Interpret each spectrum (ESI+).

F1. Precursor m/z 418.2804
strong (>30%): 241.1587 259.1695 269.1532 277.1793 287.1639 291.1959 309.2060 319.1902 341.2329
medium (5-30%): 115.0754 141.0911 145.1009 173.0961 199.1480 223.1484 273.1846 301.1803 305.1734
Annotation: Tentative composition C21H40NO7+. Confidence 0.56. Eluted at 10.2 min.
Annotated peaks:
  m/z 115.0754 C6H11O2+
  m/z 141.0911 C8H13O2+
  m/z 173.0961 C12H13O+
  m/z 199.1480 C15H19+
  m/z 223.1484 C17H19+
  m/z 273.1846 C18H25O2+
  m/z 287.1639 C18H23O3+
  m/z 291.1959 C18H27O3+
  m/z 301.1803 C19H25O3+
  m/z 309.2060 C18H29O4+
  m/z 319.1902 C19H27O4+
  m/z 341.2329 C19H33O5+

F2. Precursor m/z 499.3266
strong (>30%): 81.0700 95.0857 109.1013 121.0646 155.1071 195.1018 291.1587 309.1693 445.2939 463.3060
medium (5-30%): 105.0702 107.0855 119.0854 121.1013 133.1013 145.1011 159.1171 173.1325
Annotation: Likely formula C27H46O8 ([M+H]+, ion C27H47O8+). Confidence 0.78. Eluted at 11.0 min.
Annotated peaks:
  m/z 81.0700 C6H9+
  m/z 95.0857 C7H11+
  m/z 105.0702 C8H9+
  m/z 107.0855 C8H11+
  m/z 109.1013 C8H13+
  m/z 119.0854 C9H11+
  m/z 121.0646 C8H9O+
  m/z 121.1013 C9H13+
  m/z 155.1071 C9H15O2+
  m/z 159.1171 C12H15+
  m/z 173.1325 C13H17+
  m/z 195.1018 C11H15O3+
  m/z 309.1693 C17H25O5+
  m/z 445.2939 C27H41O5+
  m/z 463.3060 C27H43O6+

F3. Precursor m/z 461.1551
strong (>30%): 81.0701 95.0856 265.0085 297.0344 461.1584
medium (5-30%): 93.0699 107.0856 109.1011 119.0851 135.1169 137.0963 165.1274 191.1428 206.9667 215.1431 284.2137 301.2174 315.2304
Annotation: By mass alone: 165.1274 C11H17O+, 137.0963 C9H13O+, 135.1169 C10H15+, 119.0851 C9H11+, 109.1011 C8H13+, 107.0856 C8H11+, 95.0856 C7H11+, 93.0699 C7H9+, 81.0701 C6H9+. Ranked ion formulas (unconfirmed): C22H30BrN4O2+ (score 0.27, explains 93%). Eluted at 11.4 min.

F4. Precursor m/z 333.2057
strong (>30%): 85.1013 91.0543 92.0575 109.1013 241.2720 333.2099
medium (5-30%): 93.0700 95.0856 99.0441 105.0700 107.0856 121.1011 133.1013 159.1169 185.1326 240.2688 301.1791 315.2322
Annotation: Likely formula C20H28O4 ([M+H]+, ion C20H29O4+). Confidence 0.80. Eluted at 10.5 min.
Annotated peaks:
  m/z 85.1013 C6H13+
  m/z 91.0543 C7H7+
  m/z 93.0700 C7H9+
  m/z 95.0856 C7H11+
  m/z 99.0441 C5H7O2+
  m/z 105.0700 C8H9+
  m/z 107.0856 C8H11+
  m/z 109.1013 C8H13+
  m/z 121.1011 C9H13+
  m/z 159.1169 C12H15+
  m/z 185.1326 C14H17+
  m/z 301.1791 C19H25O3+
  m/z 333.2099 precursor

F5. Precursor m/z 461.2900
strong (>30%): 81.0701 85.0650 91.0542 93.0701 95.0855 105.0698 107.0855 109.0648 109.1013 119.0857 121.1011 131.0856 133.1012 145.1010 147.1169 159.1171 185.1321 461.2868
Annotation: Ranked ion formulas (unconfirmed): C27H41O6+ (score 0.88, explains 100%). If C27H41O6+: fragment formulas: 185.1321 C14H17+, 159.1171 C12H15+, 147.1169 C11H15+, 131.0856 C10H11+, 121.1011 C9H13+, 119.0857 C9H11+, 109.1013 C8H13+, 109.0648 C7H9O+, 107.0855 C8H11+, 105.0698 C8H9+, 95.0855 C7H11+, 93.0701 C7H9+, 91.0542 C7H7+, 85.0650 C5H9O+, 81.0701 C6H9+. Eluted at 10.4 min.

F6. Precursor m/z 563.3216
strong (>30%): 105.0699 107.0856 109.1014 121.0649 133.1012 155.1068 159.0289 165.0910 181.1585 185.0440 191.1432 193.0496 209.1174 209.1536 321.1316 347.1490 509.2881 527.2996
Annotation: Tentative composition C31H47O9+. Confidence 0.88. Eluted at 10.8 min.
Annotated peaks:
  m/z 105.0699 C8H9+
  m/z 107.0856 C8H11+
  m/z 109.1014 C8H13+
  m/z 121.0649 C8H9O+
  m/z 155.1068 C9H15O2+
  m/z 159.0289 C6H7O5+
  m/z 165.0910 C10H13O2+
  m/z 181.1585 C12H21O+
  m/z 185.0440 C8H9O5+
  m/z 191.1432 C13H19O+
  m/z 193.0496 C10H9O4+
  m/z 209.1174 C12H17O3+
  m/z 209.1536 C13H21O2+
  m/z 347.1490 C19H23O6+
  m/z 509.2881 C31H41O6+
  m/z 527.2996 C31H43O7+

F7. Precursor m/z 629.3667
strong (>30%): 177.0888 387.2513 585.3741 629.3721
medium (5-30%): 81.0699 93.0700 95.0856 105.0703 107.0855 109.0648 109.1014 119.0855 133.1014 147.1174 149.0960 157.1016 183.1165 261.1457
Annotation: By mass alone: 149.0960 C10H13O+, 147.1174 C11H15+, 119.0855 C9H11+, 109.1014 C8H13+, 109.0648 C7H9O+, 107.0855 C8H11+, 105.0703 C8H9+, 95.0856 C7H11+, 93.0700 C7H9+, 81.0699 C6H9+. Ranked ion formulas (unconfirmed): C34H54NaO9+ (score 0.29, explains 100%). Eluted at 10.3 min.

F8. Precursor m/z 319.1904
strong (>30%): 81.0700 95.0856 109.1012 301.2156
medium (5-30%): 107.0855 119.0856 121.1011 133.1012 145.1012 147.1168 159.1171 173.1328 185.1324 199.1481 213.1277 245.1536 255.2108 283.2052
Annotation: The ion is C19H27O4+. Confidence 0.99. Eluted at 10.5 min.
Annotated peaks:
  m/z 81.0700 C6H9+
  m/z 95.0856 C7H11+
  m/z 107.0855 C8H11+
  m/z 109.1012 C8H13+
  m/z 119.0856 C9H11+
  m/z 121.1011 C9H13+
  m/z 147.1168 C11H15+
  m/z 159.1171 C12H15+
  m/z 173.1328 C13H17+
  m/z 185.1324 C14H17+
  m/z 199.1481 C15H19+
  m/z 213.1277 C15H17O+
  m/z 245.1536 C16H21O2+

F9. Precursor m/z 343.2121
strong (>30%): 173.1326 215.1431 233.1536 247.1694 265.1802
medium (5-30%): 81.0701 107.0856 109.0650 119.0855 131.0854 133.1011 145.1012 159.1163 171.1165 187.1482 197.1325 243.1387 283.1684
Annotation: Tentative composition C18H31O6+. Confidence 0.54. Eluted at 9.1 min.
Annotated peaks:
  m/z 81.0701 C6H9+
  m/z 107.0856 C8H11+
  m/z 109.0650 C7H9O+
  m/z 119.0855 C9H11+
  m/z 131.0854 C10H11+
  m/z 159.1163 C12H15+
  m/z 171.1165 C13H15+
  m/z 173.1326 C13H17+
  m/z 187.1482 C14H19+
  m/z 197.1325 C15H17+
  m/z 215.1431 C15H19O+
  m/z 233.1536 C15H21O2+
  m/z 243.1387 C16H19O2+
  m/z 247.1694 C16H23O2+
  m/z 265.1802 C16H25O3+

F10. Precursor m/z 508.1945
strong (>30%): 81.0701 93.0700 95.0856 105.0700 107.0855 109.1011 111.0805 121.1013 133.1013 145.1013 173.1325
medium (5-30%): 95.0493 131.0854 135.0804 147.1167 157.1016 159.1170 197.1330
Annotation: Ranked ion formulas (unconfirmed): C21H35NO11P+ (score 0.55, explains 100%); C26H31NNaO8+ (score 0.13, explains 100%); C32H30NO3S+ (score 0.11, explains 100%). If C21H35NO11P+: fragments: 197.1330 C15H17+, 173.1325 C13H17+, 159.1170 C12H15+, 147.1167 C11H15+, 131.0854 C10H11+, 121.1013 C9H13+, 111.0805 C7H11O+, 109.1011 C8H13+, 107.0855 C8H11+, 105.0700 C8H9+, 95.0856 C7H11+, 95.0493 C6H7O+, 93.0700 C7H9+, 81.0701 C6H9+. Eluted at 9.8 min.

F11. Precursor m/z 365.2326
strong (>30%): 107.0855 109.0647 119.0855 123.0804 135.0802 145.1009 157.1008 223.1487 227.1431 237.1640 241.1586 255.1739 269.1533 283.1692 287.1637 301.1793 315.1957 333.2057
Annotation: Likely formula C21H32O5 ([M+H]+, ion C21H33O5+). Confidence 0.85. Eluted at 9.1 min.
Annotated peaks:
  m/z 107.0855 C8H11+
  m/z 109.0647 C7H9O+
  m/z 119.0855 C9H11+
  m/z 123.0804 C8H11O+
  m/z 237.1640 C18H21+
  m/z 255.1739 C18H23O+
  m/z 269.1533 C18H21O2+
  m/z 283.1692 C19H23O2+
  m/z 287.1637 C18H23O3+
  m/z 301.1793 C19H25O3+
  m/z 315.1957 C20H27O3+
  m/z 333.2057 C20H29O4+

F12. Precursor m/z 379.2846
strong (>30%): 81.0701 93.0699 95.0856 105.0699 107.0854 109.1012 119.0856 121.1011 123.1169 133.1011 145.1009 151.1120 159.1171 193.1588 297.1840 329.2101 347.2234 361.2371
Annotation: Tentative composition C23H39O4+. Confidence 0.85. Eluted at 10.7 min.
Annotated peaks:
  m/z 81.0701 C6H9+
  m/z 93.0699 C7H9+
  m/z 95.0856 C7H11+
  m/z 105.0699 C8H9+
  m/z 107.0854 C8H11+
  m/z 109.1012 C8H13+
  m/z 119.0856 C9H11+
  m/z 121.1011 C9H13+
  m/z 123.1169 C9H15+
  m/z 151.1120 C10H15O+
  m/z 159.1171 C12H15+
  m/z 193.1588 C13H21O+

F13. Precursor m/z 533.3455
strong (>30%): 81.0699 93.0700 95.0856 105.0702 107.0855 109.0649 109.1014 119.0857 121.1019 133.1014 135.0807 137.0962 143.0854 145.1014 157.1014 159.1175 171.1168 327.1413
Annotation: By mass alone: 171.1168 C13H15+, 159.1175 C12H15+, 143.0854 C11H11+, 137.0962 C9H13O+, 119.0857 C9H11+, 109.1014 C8H13+, 109.0649 C7H9O+, 107.0855 C8H11+, 105.0702 C8H9+, 95.0856 C7H11+, 93.0700 C7H9+, 81.0699 C6H9+. Ranked ion formulas (unconfirmed): C35H49O2S+ (score 0.45, explains 95%); C29H50NaO7+ (score 0.21, explains 95%). Eluted at 9.9 min.

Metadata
Source given for the study: environmental samples
MS platform: Q Exactive
Run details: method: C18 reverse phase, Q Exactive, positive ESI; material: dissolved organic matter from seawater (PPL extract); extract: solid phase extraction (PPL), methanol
Data set: Lab ETNP 2017 and 2018
